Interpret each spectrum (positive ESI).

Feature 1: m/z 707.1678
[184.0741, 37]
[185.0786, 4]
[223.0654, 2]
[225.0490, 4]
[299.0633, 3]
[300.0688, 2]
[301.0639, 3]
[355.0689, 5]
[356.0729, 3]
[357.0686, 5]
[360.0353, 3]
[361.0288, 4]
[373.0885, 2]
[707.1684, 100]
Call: Likely siloxane background ion. A better scan would help confirm this. (p = 0.92). Eluted at 511 s.

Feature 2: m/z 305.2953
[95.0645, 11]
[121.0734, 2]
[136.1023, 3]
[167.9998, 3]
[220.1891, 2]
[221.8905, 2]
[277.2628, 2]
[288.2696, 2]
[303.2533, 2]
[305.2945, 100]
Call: Ion formula C20H37N2+; adduct and structure open. A better scan would help confirm this. Eluted at 517 s.

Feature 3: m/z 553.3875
[263.1989, 6]
[312.1734, 3]
[313.0833, 3]
[313.1788, 100] C15H30NaO3S+
[314.1848, 20]
[315.1828, 5]
[550.6293, 2]
[553.3854, 22] C30H58NaO5S+ precursor
Call: Ion C30H58NaO5S+, likely [M+Na]+ of C30H58O5S; structure open. (p = 0.70). Eluted at 530 s.
Structure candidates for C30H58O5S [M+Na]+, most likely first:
  Didodecyl 3,3'-sulphinylbispropionate, CCCCCCCCCCCCOC(=O)CC[S+]([O-])CCC(=O)OCCCCCCCCCCCC: 0.37
  none of these: 0.63

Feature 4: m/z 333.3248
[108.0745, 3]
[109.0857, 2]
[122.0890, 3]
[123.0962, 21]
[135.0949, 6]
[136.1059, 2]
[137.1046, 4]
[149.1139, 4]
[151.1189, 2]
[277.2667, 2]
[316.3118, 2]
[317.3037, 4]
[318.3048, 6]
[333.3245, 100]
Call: Best ion formula, uncertain: C22H41N2+. Eluted at 531 s.

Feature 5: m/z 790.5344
[120.9710, 14]
[164.0097, 40] C4H7NO4P+
[184.0744, 100]
[185.0767, 7]
[341.3065, 8] C21H41O3+
[463.2267, 6] C25H36O6P+
[627.5339, 14]
[628.5388, 5]
[649.5135, 41]
[650.5213, 22]
[651.5261, 9]
[747.4943, 15] C43H72O8P+ (loss of C2H5N)
[748.4761, 7]
[790.5398, 18] C45H77NO8P+ precursor
Call: Best ion formula, uncertain: C45H77NO8P+. Class: Glycerophospholipids. (p = 0.71). Eluted at 532 s.

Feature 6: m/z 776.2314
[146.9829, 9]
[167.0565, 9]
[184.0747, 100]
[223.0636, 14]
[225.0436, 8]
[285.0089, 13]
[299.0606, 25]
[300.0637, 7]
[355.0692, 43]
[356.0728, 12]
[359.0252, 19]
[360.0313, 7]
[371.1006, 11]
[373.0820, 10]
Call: Likely siloxane background ion. (p = 0.95). Eluted at 533 s.

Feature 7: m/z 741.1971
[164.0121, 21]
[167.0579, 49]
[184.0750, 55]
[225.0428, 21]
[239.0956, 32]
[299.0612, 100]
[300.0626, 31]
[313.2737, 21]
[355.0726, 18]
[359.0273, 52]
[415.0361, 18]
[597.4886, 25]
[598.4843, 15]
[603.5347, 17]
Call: Likely siloxane background ion. (p = 0.95). Eluted at 534 s.

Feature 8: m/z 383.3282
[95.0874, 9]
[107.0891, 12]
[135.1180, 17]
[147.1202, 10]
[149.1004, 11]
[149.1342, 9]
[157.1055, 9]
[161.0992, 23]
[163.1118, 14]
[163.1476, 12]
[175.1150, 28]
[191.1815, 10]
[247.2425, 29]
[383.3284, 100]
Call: [M+H]+ of C27H42O; best candidate, uncertain: CC(C)CCCC(C)C1CCC2C3=CC=C4CC(=O)CCC4(C)C3CCC21C. Eluted at 543 s.

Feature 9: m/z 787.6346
[120.9715, 4]
[146.9830, 2]
[164.0111, 10] C4H7NO4P+
[184.0754, 100]
[185.0776, 13]
[186.0816, 7]
[341.3016, 4]
[405.3094, 9]
[406.3147, 3]
[423.3134, 4]
[627.5359, 3]
[649.5085, 11]
[650.5186, 4] C35H73NO7P+
[747.5029, 6]
Call: Best ion formula, uncertain: C44H88N2O7P+. (p = 0.58). Eluted at 544 s.

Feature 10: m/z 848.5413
[146.9845, 100] C4H4O4P+
[184.0754, 73]
[465.2420, 7]
[575.4865, 16]
[597.4132, 14]
[597.4762, 47]
[598.4872, 24]
[721.4086, 9] C37H63NaO10P+
[721.4861, 44]
[722.4680, 30]
[723.4423, 9]
[780.5533, 82]
[781.5522, 48]
[782.5543, 17]
Call: Best ion formula, uncertain: C45H80NNaO10P+. This ion alone may not settle the call. (p = 0.79). Eluted at 547 s.

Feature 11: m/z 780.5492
[146.9840, 25]
[184.0747, 100]
[185.0765, 5]
[575.5032, 7]
[576.5061, 3]
[597.4824, 13]
[598.4876, 5]
[599.4879, 2]
[721.4735, 7] C39H71NaO8P+ (loss of C3H9N)
[722.4742, 3]
[780.5483, 7] C42H80NNaO8P+ precursor
Call: Best ion formula, uncertain: C42H80NNaO8P+. Class: Glycerophospholipids. (p = 0.62). Eluted at 548 s.

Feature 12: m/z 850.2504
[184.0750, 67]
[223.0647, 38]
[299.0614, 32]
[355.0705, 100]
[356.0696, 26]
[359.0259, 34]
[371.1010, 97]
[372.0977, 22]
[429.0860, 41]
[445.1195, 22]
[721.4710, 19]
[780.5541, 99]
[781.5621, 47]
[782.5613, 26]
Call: Likely siloxane background ion. A better scan would help confirm this. (p = 0.93). Eluted at 556 s.

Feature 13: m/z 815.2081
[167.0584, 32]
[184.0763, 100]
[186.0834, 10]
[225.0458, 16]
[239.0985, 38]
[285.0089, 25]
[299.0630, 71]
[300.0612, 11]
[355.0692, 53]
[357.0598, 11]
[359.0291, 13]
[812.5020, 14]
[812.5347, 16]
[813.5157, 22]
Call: Likely siloxane background ion. A better scan would help confirm this. (p = 0.91). Eluted at 557 s.

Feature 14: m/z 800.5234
[146.9856, 27] C4H4O4P+
[184.0753, 100]
[185.0842, 7]
[597.4720, 3]
[599.4957, 4]
[617.4414, 13]
[618.4584, 6]
[621.3834, 3]
[621.4843, 15]
[739.4786, 3]
[741.4304, 4]
[742.4309, 3]
[745.4576, 6]
[800.5144, 5]
Call: Tentatively the lipid PC 38:8;O (C46H76NO9P, [M+H-H2O]+). (p = 0.59). Eluted at 558 s.

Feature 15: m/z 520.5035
[252.2323, 2]
[252.2723, 13]
[253.2661, 3]
[256.2571, 2]
[264.2669, 100] C18H34N+
[265.2259, 4]
[265.2723, 19]
[266.2746, 3]
[282.2758, 11]
[283.2841, 3]
[486.2622, 3]
Call: Ion C34H66NO2+, likely [M+H-H2O]+ of C34H67NO3; structure open. Class: Sphingolipids. A better scan would help confirm this. (p = 0.83). Eluted at 560 s.

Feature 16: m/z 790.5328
[120.9680, 12] C2H2O4P+
[146.9814, 9]
[164.0095, 54] C4H7NO4P+
[184.0738, 100] C5H15NO4P+
[185.0758, 12]
[341.2971, 9]
[463.2137, 12]
[561.5149, 9]
[627.5284, 29]
[628.5511, 8]
[649.4393, 10]
[649.5219, 40] C43H69O4+
[650.5232, 27]
[747.4916, 16] C43H72O8P+ (loss of C2H5N)
Call: Best ion formula, uncertain: C45H77NO8P+. Eluted at 564 s.

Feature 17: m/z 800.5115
[146.9826, 26]
[184.0418, 10] C11H6NO2+
[184.0746, 100]
[264.2658, 9]
[595.4724, 5]
[617.4481, 18]
[618.4774, 5]
[621.3911, 7] C35H58O7P+
[621.4742, 24]
[663.5009, 5]
[741.4361, 7]
[745.4717, 13]
[796.6156, 5]
[800.5214, 8] C46H75NO8P+ precursor
Call: Ion C46H75NO8P+, likely [M+H]+ of C46H74NO8P; structure open. Class: Glycerophospholipids. A better scan would help confirm this. (p = 0.82). Eluted at 566 s.

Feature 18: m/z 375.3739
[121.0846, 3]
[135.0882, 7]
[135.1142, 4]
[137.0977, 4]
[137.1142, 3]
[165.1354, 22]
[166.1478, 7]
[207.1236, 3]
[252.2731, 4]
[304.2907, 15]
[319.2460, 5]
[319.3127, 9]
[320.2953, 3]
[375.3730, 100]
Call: Mass differences fit C4H8 to 319.3127. Small ions: 121.0846 C5H13O3+. Eluted at 568 s.

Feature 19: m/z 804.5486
[146.9845, 35] C4H4O4P+
[184.0748, 100]
[185.0752, 5]
[313.2815, 6]
[617.4534, 5] C34H66O7P+
[618.4616, 5] C37H65NO4P+
[621.4796, 32]
[622.4854, 8]
[639.4988, 6]
[745.3996, 4]
[745.4698, 11]
[746.4631, 7]
[747.4924, 6] C43H72O8P+ (loss of C3H7N)
[804.5494, 14] C46H79NO8P+ precursor
Call: Likely the lipid PC 38:7 (C46H78NO8P, [M+H]+). (p = 0.88). Eluted at 573 s.

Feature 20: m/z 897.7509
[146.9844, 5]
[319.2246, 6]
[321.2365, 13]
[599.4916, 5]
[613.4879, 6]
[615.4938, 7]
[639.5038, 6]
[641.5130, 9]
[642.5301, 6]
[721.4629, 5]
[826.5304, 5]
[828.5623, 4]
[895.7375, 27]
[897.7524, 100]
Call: Best ion formula, uncertain: C55H102NaO7+. A better scan would help confirm this. Eluted at 575 s.

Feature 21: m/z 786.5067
[120.9697, 6] C2H2O4P+
[125.0041, 5]
[146.9832, 18]
[164.0141, 11]
[184.0743, 100]
[185.0768, 12]
[599.4929, 9]
[600.4951, 7]
[645.4400, 6]
[645.4914, 13]
[723.4971, 8]
[724.4811, 5]
[782.5729, 8]
[783.5811, 7]
Call: Best ion formula, uncertain: C43H74NNaO8P+. Class: Glycerophospholipids. A better scan would help confirm this. (p = 0.86). Eluted at 578 s.

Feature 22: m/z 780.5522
[146.9841, 100] C4H4O4P+
[184.0741, 84]
[465.2383, 5] C23H39NaO6P+
[575.5013, 19]
[576.5108, 9]
[577.5168, 6]
[597.4850, 44]
[598.4857, 18]
[599.4970, 11]
[721.3873, 5]
[721.4794, 28] C39H71NaO8P+ (loss of C3H9N)
[722.4866, 13]
[723.4940, 12] C39H73NaO8P+ (loss of C3H7N)
[780.5541, 21] C42H80NNaO8P+ precursor
Call: Tentatively the lipid PC 34:2 (C42H80NO8P, [M+Na]+). (p = 0.60). Eluted at 579 s.

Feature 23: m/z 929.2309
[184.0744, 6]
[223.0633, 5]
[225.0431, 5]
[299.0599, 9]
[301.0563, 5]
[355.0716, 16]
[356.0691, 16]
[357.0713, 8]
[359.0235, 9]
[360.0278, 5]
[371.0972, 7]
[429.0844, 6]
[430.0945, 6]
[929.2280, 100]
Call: Likely siloxane background ion. (p = 0.95). Eluted at 579 s.

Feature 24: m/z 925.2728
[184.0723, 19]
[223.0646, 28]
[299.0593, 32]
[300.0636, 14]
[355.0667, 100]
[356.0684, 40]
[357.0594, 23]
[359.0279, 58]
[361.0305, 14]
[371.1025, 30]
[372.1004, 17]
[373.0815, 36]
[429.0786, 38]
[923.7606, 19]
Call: Likely siloxane background ion. A better scan would help confirm this. (p = 0.93). Eluted at 580 s.

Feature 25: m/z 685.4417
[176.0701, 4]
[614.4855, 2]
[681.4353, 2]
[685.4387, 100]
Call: Best ion formula, uncertain: C42H63NaO4P+. This ion alone may not settle the call. Eluted at 583 s.

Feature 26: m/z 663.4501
[383.1293, 8]
[439.1982, 26]
[440.2079, 10]
[495.2675, 100] C30H40O4P+
[496.2101, 12]
[496.2686, 18]
[497.2752, 13]
[551.3243, 42] C34H48O4P+
[552.3218, 10]
[553.3196, 6]
[607.2995, 7]
[607.4010, 12]
[608.3870, 6]
[661.5131, 6]
Call: Likely Tris(2,4-di-tert-butylphenyl)phosphate, CC(C)(C)c1ccc(OP(=O)(Oc2ccc(C(C)(C)C)cc2C(C)(C)C)Oc2ccc(C(C)(C)C)cc2C(C)(C)C)c(C(C)(C)C)c1 (C42H63O4P, [M+H]+). Class: Organic phosphoric acids and derivatives. (p = 0.80). Eluted at 586 s.
Structure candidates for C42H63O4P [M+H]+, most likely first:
  Tris(2,4-di-tert-butylphenyl)phosphate, CC(C)(C)c1ccc(OP(=O)(Oc2ccc(C(C)(C)C)cc2C(C)(C)C)Oc2ccc(C(C)(C)C)cc2C(C)(C)C)c(C(C)(C)C)c1: 0.80
  none of these: 0.20

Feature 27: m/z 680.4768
[439.2036, 30] C26H32O4P+
[495.1671, 16]
[495.2622, 100] C30H40O4P+
[496.2659, 26]
[551.3257, 99] C34H48O4P+
[552.2769, 20]
[552.3273, 44]
[553.3478, 16] C34H50O4P+
[607.3928, 45] C38H56O4P+ (loss of C4H11N)
[608.3477, 13]
[608.3898, 22] C37H55NO4P+ (loss of C5H12)
[615.4946, 52]
[663.4453, 32]
[664.4360, 16]
Call: Best ion formula, uncertain: C42H67NO4P+. Class: Organic phosphoric acids and derivatives. A better scan would help confirm this. (p = 0.83). Eluted at 586 s.

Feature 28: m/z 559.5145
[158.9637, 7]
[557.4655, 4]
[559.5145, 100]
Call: Likely inorganic or metal-containing ion. A better scan would help confirm this. (p = 0.77). Eluted at 587 s.

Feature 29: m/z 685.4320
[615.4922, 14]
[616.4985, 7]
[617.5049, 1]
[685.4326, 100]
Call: Ion formula C42H63NaO4P+; adduct and structure open. This ion alone may not settle the call. Eluted at 589 s.

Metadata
Source given for the study: animalia
Acquired on: maXis
Preparation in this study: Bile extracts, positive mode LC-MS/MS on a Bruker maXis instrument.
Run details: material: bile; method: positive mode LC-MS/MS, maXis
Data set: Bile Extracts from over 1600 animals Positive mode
